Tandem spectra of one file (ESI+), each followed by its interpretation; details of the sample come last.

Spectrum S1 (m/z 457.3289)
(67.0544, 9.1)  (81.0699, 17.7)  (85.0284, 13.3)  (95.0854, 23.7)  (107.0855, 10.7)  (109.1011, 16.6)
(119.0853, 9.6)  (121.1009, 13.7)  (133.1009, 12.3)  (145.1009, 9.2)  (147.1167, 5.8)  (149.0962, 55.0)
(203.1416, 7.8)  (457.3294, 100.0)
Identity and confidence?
Ion formula C29H45O4+; adduct and structure open. A better scan would help confirm this. Estimated probability 0.96. Elutes at 267 s.
Peak assignments: 67.0544: C5H7+ | 81.0699: C6H9+ | 85.0284: C4H5O2+ | 95.0854: C7H11+ | 107.0855: C8H11+ | 109.1011: C8H13+ | 119.0853: C9H11+ | 121.1009: C9H13+ | 133.1009: C10H13+ | 145.1009: C11H13+ | 147.1167: C11H15+ | 149.0962: C10H13O+ | 457.3294: precursor

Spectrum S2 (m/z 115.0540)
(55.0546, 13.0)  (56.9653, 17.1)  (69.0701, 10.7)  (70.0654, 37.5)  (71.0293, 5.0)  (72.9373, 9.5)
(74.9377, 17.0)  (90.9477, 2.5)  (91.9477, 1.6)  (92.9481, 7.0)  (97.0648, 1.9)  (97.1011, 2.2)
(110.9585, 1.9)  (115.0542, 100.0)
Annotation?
Not annotated. Elutes at 267 s.

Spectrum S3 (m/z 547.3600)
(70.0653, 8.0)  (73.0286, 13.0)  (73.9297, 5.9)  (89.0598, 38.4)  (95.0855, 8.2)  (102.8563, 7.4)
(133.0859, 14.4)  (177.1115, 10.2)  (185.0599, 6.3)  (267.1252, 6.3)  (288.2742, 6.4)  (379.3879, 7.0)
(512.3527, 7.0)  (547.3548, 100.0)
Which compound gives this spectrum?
Low-mass fragments fit 133.0859 C6H13O3+, 95.0855 C7H11+, 89.0598 C4H9O2+, 73.0286 C3H5O2+, 70.0653 C4H8N+. Possible markers: 133.0859 (polyethylene glycol unit), 89.0598 (polyethylene glycol unit), 70.0653 (proline immonium). Elutes at 269 s.

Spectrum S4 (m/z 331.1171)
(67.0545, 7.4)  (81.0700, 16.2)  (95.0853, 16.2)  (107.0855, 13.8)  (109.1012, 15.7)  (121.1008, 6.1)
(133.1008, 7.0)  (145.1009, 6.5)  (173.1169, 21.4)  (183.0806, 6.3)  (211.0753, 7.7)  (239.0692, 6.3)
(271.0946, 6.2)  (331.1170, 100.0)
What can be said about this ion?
Tentative composition C18H19O6+. Estimated probability 0.56. Elutes at 269 s.
Peak assignments: 67.0545: C5H7+ | 81.0700: C6H9+ | 95.0853: C7H11+ | 107.0855: C8H11+ | 109.1012: C8H13+ | 121.1008: C9H13+ | 133.1008: C10H13+ | 145.1009: C11H13+ | 183.0806: C13H11O+ | 211.0753: C14H11O2+ | 239.0692: C15H11O3+ loss of C3H8O3 | 331.1170: precursor

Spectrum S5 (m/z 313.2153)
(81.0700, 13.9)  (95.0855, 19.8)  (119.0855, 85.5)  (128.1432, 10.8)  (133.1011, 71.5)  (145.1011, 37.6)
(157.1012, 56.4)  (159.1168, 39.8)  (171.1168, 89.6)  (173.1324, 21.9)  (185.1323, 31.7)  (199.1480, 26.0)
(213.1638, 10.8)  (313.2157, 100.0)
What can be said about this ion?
Tentative composition C21H29O2+. Estimated probability 0.81. Elutes at 271 s.
Peak assignments: 81.0700: C6H9+ | 95.0855: C7H11+ | 119.0855: C9H11+ | 133.1011: C10H13+ | 145.1011: C11H13+ | 157.1012: C12H13+ | 159.1168: C12H15+ | 171.1168: C13H15+ | 173.1324: C13H17+ | 185.1323: C14H17+ | 199.1480: C15H19+ | 213.1638: C16H21+ | 313.2157: precursor

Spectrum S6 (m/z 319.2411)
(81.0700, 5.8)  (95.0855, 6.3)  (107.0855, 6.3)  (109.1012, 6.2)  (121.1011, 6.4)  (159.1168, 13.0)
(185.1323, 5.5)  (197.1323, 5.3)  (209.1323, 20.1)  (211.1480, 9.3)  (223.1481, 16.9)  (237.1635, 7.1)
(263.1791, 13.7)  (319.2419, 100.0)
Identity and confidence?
Tentative composition C24H31+. Estimated probability 0.77. Elutes at 271 s.
Peak assignments: 81.0700: C6H9+ | 95.0855: C7H11+ | 107.0855: C8H11+ | 109.1012: C8H13+ | 121.1011: C9H13+ | 159.1168: C12H15+ | 185.1323: C14H17+ | 197.1323: C15H17+ | 209.1323: C16H17+ | 211.1480: C16H19+ | 223.1481: C17H19+ loss of C7H12 | 237.1635: C18H21+ loss of C6H10 | 263.1791: C20H23+ loss of C4H8 | 319.2419: precursor

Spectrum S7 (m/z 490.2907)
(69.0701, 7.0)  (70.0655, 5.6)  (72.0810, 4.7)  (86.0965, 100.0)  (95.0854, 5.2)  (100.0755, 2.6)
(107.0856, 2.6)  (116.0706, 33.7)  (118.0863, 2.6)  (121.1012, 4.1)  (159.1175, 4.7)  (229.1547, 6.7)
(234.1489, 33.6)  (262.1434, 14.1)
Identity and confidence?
Tentative composition C26H40N3O6+. Likely class: Carboxylic acids and derivatives. Estimated probability 0.86. Elutes at 273 s.
Peak assignments: 69.0701: C5H9+ | 70.0655: C4H8N+ | 72.0810: C4H10N+ | 86.0965: C5H12N+ | 95.0854: C7H11+ | 116.0706: C5H10NO2+ | 121.1012: C9H13+ | 159.1175: C12H15+ | 229.1547: C11H21N2O3+ | 234.1489: C14H20NO2+ | 262.1434: C15H20NO3+

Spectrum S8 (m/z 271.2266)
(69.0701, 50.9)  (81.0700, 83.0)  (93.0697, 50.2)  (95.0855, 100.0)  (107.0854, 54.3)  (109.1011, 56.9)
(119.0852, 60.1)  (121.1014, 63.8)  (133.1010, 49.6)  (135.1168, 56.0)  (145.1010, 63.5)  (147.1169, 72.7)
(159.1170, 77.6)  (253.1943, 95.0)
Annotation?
Tentative composition C16H31O3+. Estimated probability 0.66. Elutes at 273 s.
Peak assignments: 69.0701: C5H9+ | 81.0700: C6H9+ | 93.0697: C7H9+ | 95.0855: C7H11+ | 107.0854: C8H11+ | 109.1011: C8H13+ | 119.0852: C9H11+ | 121.1014: C9H13+ | 133.1010: C10H13+ | 135.1168: C10H15+ | 145.1010: C11H13+ | 147.1169: C11H15+

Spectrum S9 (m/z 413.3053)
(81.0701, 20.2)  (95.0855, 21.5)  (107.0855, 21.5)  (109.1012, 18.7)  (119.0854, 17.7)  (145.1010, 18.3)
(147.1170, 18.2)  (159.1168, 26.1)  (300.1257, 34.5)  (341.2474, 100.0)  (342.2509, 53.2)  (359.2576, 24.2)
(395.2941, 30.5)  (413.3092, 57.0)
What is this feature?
Neutral losses: H2O to 395.2941. Low-mass fragments fit 159.1168 C12H15+, 147.1170 C11H15+, 145.1010 C11H13+, 119.0854 C9H11+, 109.1012 C8H13+, 107.0855 C8H11+, 95.0855 C7H11+, 81.0701 C6H9+. Elutes at 274 s.

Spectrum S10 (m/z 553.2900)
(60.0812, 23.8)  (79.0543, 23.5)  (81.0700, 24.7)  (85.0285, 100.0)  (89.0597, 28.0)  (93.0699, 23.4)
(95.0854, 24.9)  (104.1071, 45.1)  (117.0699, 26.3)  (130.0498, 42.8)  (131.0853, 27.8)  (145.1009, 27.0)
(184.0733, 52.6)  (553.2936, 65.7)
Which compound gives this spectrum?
Formula candidates: C31H41N2O7+ (score 0.47, explains 96%). Low-mass fragments fit 145.1009 C11H13+, 131.0853 C10H11+, 130.0498 C5H8NO3+, 117.0699 C9H9+, 104.1071 C5H14NO+, 95.0854 C7H11+, 93.0699 C7H9+, 89.0597 C4H9O2+, 85.0285 C4H5O2+, 81.0700 C6H9+, 79.0543 C6H7+, 60.0812 C3H10N+. Possible markers: 104.1071 (choline), 89.0597 (polyethylene glycol unit), 85.0285 (the acylcarnitine marker). Elutes at 275 s.

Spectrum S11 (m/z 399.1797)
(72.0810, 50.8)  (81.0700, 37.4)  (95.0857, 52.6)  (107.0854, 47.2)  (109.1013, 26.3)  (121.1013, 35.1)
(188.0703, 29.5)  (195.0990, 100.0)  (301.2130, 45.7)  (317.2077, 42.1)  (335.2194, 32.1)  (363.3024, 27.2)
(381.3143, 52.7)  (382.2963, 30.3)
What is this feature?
Low-mass fragments fit 121.1013 C9H13+, 109.1013 C8H13+, 107.0854 C8H11+, 95.0857 C7H11+, 81.0700 C6H9+, 72.0810 C4H10N+. Elutes at 275 s.

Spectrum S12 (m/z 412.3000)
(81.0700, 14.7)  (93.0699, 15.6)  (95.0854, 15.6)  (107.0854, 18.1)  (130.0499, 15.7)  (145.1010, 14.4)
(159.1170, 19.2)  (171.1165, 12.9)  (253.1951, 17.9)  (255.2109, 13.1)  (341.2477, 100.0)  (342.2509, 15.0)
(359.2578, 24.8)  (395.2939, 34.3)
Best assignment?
Low-mass fragments fit 171.1165 C13H15+, 159.1170 C12H15+, 145.1010 C11H13+, 130.0499 C5H8NO3+, 107.0854 C8H11+, 95.0854 C7H11+, 93.0699 C7H9+, 81.0700 C6H9+. Elutes at 275 s.

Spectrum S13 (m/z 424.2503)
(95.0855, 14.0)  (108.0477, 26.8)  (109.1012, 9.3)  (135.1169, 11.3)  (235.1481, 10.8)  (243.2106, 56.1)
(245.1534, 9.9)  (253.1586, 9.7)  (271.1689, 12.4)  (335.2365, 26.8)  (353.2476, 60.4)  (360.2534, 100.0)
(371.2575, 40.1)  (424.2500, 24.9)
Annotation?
Tentative composition C23H38NO4S+. A better scan would help confirm this. Estimated probability 0.72. Elutes at 275 s.
Peak assignments: 95.0855: C7H11+ | 108.0477: C3H10NOS+ | 109.1012: C8H13+ | 135.1169: C10H15+ | 243.2106: C18H27+ | 245.1534: C16H21O2+ | 271.1689: C18H23O2+ | 360.2534: C22H34NO3+ loss of CH4OS | 424.2500: precursor

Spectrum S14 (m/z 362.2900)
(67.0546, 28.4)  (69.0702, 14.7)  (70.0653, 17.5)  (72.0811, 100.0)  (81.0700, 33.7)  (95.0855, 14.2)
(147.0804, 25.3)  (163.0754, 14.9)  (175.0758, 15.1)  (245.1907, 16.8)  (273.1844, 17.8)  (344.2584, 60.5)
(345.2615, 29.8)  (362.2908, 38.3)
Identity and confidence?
Low-mass fragments fit 95.0855 C7H11+, 81.0700 C6H9+, 72.0811 C4H10N+, 70.0653 C4H8N+, 69.0702 C5H9+, 67.0546 C5H7+. Possible markers: 70.0653 (proline immonium). Elutes at 276 s.

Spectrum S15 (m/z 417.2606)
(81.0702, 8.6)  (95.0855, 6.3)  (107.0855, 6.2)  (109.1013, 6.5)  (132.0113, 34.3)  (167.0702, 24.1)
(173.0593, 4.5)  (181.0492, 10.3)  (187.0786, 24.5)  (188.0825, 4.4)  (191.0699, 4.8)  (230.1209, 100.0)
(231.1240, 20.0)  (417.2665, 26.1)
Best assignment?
Ion formula C23H38NaO5+; adduct and structure open. Another ion of the same compound would help confirm this. Some main peaks are unassigned, so the spectrum may be mixed. Elutes at 277 s.

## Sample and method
Organism or sample type: Homo sapiens
Instrument: Q Exactive
Preparation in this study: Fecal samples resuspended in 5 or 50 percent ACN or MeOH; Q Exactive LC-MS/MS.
Material: feces
Extract: 5% methanol
Project: Fecal characterization test dataset
Tags: feces
Repository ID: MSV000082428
